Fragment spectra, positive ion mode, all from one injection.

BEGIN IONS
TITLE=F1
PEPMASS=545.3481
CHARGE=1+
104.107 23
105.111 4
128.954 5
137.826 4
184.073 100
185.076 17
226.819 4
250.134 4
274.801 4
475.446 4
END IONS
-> Ion formula probably C31H50N2O4P+. This ion alone may not settle the call. Elutes at 16.7 min.
Peak assignments: 184.073 C5H15NO4P+ | 104.107 C5H14NO+

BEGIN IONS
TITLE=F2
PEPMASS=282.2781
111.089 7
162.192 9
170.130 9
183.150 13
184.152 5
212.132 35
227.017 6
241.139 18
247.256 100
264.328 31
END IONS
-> Ion formula probably C18H36NO+. Much of the strong signal is not assigned to this ion. Elutes at 15.8 min.

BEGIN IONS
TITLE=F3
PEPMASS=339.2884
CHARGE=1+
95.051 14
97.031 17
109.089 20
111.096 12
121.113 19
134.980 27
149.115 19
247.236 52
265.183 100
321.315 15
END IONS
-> The ion is C21H39O3+. A better scan would help confirm this. Much of the strong signal is not assigned to this ion. Elutes at 19.0 min.

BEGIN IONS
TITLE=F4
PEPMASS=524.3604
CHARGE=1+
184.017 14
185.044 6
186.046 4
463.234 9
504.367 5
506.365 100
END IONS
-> Ion formula probably C26H53NO7P+. What was isolated is the M+2 isotope of that ion. Elutes at 19.0 min.

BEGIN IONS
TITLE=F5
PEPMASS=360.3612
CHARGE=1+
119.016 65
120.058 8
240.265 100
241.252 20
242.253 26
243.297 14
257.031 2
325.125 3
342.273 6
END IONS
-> The ion is C25H46N+. A better scan would help confirm this. Elutes at 18.9 min.

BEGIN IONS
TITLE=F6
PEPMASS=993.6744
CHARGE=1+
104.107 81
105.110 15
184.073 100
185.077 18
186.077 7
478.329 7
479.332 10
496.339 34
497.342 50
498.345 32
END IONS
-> Ion formula probably C48H101N2O14P2+. What was isolated is the M+2 isotope of that ion. Elutes at 18.1 min.

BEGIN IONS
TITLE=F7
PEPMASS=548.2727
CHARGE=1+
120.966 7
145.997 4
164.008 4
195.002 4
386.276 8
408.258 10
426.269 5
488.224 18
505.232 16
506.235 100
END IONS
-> The ion is C27H44NNaO7P+. Much of the strong signal is not assigned to this ion. Elutes at 15.9 min.

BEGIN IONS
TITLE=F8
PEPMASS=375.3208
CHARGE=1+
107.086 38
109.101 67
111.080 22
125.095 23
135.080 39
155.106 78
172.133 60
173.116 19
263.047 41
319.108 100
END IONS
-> Small ions: 111.080 C7H11O+, 109.101 C8H13+, 107.086 C8H11+. Elutes at 17.6 min.

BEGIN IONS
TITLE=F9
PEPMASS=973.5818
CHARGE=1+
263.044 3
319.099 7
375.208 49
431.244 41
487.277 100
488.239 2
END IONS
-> Ion formula probably C58H87O8P2+. A better scan would help confirm this. Elutes at 15.5 min.
Ranked candidates for C29H43O4P [2M+H]+: 0.30 CC(C)(C)c1cc2c(c(C(C)(C)C)c1)OP(=O)(O)Oc1c(cc(C(C)(C)C)cc1C(C)(C)C)C2 | 0.70 not listed
Peak assignments: 375.208 C22H32O3P+

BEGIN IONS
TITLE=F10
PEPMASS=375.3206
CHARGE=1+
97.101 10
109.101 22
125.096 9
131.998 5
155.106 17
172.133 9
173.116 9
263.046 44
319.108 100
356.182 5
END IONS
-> Small ions: 109.101 C8H13+, 97.101 C7H13+. Elutes at 18.6 min.

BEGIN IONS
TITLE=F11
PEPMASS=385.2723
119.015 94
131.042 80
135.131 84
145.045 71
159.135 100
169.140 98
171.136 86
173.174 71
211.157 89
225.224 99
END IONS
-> The ion is C25H37O3+. A better scan would help confirm this. Much of the strong signal is not assigned to this ion. Elutes at 15.9 min.

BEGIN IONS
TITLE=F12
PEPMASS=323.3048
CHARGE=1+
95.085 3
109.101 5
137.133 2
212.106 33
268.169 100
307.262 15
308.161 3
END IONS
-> The ion is C20H39N2O+. A better scan would help confirm this. Much of the strong signal is not assigned to this ion. Elutes at 17.8 min.

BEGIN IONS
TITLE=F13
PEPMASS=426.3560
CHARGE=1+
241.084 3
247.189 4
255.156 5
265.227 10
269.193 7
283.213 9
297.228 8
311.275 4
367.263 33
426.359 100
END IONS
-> The ion is C25H48NO4+. A better scan would help confirm this. Elutes at 18.1 min.

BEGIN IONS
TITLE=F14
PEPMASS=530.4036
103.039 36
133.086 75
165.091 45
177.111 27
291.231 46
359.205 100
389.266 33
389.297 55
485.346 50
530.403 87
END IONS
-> Ion C29H56NO7+, likely [M+NH4]+ of C29H52O7; structure open. Elutes at 16.4 min.
Ranked candidates for C29H52O7 [M+NH4]+: 0.10 CCCCCCCCCc1ccc(OCCOCCOCCOCCOCCOCCOCC)cc1 | 0.03 CCCCCCCCC(C)(C)c1ccc(OCCOCCOCCOCCOCCOCCO)cc1 (in silico) | 0.87 not listed
Peak assignments: 530.403 C29H56NO7+ precursor | 485.346 C27H49O7+ (loss of C2H7N) | 359.205 C18H31O7+ (loss of C11H25N) | 291.231 C19H31O2+ | 165.091 C10H13O2+ | 103.039 C4H7O3+

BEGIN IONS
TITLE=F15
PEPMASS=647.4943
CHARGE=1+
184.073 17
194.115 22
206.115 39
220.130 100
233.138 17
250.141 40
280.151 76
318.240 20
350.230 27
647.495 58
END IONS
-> Ion C36H68N2NaO6+, likely [M+Na]+ of C36H68N2O6; structure open. Elutes at 18.8 min.
Peak assignments: 647.495 C36H68N2NaO6+ precursor | 350.230 C18H33NNaO4+ | 318.240 C18H33NNaO2+ | 280.151 C13H23NNaO4+ | 250.141 C12H21NNaO3+ | 233.138 C11H21O5+ | 220.130 C11H19NNaO2+ | 206.115 C10H17NNaO2+ | 194.115 C9H17NNaO2+

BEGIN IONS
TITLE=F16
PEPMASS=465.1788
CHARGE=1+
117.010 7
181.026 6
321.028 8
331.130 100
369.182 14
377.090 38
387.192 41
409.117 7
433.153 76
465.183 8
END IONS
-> Losses from the precursor: CH4O to 433.153. Tentative formulas, best first: C20H35O8P2+ (100% of fragment height). The first would be C20H34O8P2 as [M+H]+. If C20H35O8P2+: assigned ions: 433.153 C19H31O7P2+, 409.117 C16H27O8P2+, 377.090 C15H23O7P2+, 369.182 C19H30O5P+, 321.028 C11H15O7P2+, 181.026 C5H10O5P+. Elutes at 16.1 min.

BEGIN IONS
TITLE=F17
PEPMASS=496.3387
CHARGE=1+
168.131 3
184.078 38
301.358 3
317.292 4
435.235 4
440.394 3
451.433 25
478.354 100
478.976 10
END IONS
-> Ion formula probably C24H51NO7P+. Much of the strong signal is not assigned to this ion. Elutes at 19.0 min.

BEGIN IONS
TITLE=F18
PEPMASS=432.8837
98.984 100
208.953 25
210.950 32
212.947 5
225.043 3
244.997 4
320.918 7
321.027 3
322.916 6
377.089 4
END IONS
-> Reads as inorganic or metal-containing ion. Elutes at 17.5 min.

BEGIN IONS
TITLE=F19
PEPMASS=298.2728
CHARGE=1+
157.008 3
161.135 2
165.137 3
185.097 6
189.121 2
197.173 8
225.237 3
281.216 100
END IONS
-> The ion is C18H36NO2+. Much of the strong signal is not assigned to this ion. Elutes at 14.6 min.

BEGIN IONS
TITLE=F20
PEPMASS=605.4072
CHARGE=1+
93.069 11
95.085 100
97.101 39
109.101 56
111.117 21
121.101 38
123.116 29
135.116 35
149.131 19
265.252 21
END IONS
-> Small ions: 135.116 C10H15+, 123.116 C9H15+, 121.101 C9H13+, 111.117 C8H15+, 109.101 C8H13+, 97.101 C7H13+, 95.085 C7H11+, 93.069 C7H9+. Tentative formulas, best first: C32H61O8S+ (86% of fragment height). Elutes at 14.9 min.

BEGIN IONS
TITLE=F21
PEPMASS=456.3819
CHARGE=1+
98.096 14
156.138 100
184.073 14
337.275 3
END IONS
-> Ion formula probably C30H50NO2+. A better scan would help confirm this. Elutes at 16.4 min.
Peak assignments: 156.138 C9H18NO+ | 98.096 C6H12N+

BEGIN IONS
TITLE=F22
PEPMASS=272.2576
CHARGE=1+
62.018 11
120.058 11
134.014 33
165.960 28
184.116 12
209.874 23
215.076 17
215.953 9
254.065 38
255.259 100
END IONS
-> Ion formula probably C16H34NO2+. Much of the strong signal is not assigned to this ion. Elutes at 17.2 min.

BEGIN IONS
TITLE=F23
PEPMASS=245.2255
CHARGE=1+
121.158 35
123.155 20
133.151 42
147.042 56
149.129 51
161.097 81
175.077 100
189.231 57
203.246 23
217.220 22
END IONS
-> The ion is C18H29+. A better scan would help confirm this. Much of the strong signal is not assigned to this ion. Elutes at 16.0 min.

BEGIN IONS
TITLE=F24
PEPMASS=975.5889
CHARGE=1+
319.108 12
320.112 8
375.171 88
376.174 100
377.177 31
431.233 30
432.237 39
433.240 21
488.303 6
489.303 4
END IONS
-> Ion formula probably C58H87O8P2+. What was isolated is the M+2 isotope of that ion. Elutes at 15.5 min.

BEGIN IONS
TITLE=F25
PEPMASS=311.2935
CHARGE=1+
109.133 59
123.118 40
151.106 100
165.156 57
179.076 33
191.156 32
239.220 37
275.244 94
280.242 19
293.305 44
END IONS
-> Ion formula probably C20H39O2+. Much of the strong signal is not assigned to this ion. Elutes at 18.5 min.

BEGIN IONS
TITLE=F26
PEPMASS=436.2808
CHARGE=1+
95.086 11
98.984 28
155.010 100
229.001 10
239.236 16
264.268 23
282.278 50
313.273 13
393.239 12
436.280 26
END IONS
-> Tentatively the lipid LPE O-16:2 (C21H42NO6P, [M+H]+). Elutes at 18.9 min.
Peak assignments: 436.280 C21H43NO6P+ precursor | 393.239 C19H38O6P+ (loss of C2H5N) | 313.273 C19H37O3+ (loss of C2H6NO3P) | 282.278 C18H36NO+ (loss of C3H7O5P) | 264.268 C18H34N+ (loss of C3H9O6P) | 239.236 C16H31O+ (loss of C5H12NO5P) | 155.010 C3H8O5P+ | 98.984 H4O4P+ | 95.086 C7H11+

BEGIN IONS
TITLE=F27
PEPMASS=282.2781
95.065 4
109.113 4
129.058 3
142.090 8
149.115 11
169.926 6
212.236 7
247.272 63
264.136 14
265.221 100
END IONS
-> Ion formula probably C18H36NO+. Elutes at 18.9 min.

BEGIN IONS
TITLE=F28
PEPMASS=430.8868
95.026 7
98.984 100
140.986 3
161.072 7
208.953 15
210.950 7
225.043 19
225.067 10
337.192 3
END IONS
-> Reads as inorganic or metal-containing ion. A better scan would help confirm this. Elutes at 17.5 min.

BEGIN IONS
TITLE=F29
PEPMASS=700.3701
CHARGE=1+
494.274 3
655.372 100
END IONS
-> Tentative formulas, best first: C35H58NO11S+ (80% of fragment height). Elutes at 15.4 min.

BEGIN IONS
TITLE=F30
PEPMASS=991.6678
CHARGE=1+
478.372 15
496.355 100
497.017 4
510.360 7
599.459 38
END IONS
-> The ion is C48H101N2O14P2+. A better scan would help confirm this. Elutes at 18.0 min.
Peak assignments: 599.459 C33H63N2O7+

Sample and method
Source: Mus musculus
Mass spectrometer: LTQ Orbitrap Velos
Material: brain cortex
Extract: MPLEx chloroform/methanol, lipid phase
Time: 1 days
Treatment: mock (PBS)
Strain: C57BL/6J
Method: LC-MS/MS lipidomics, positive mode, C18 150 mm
Study: Mouse cortex lipidome response to West Nile Virus
MassIVE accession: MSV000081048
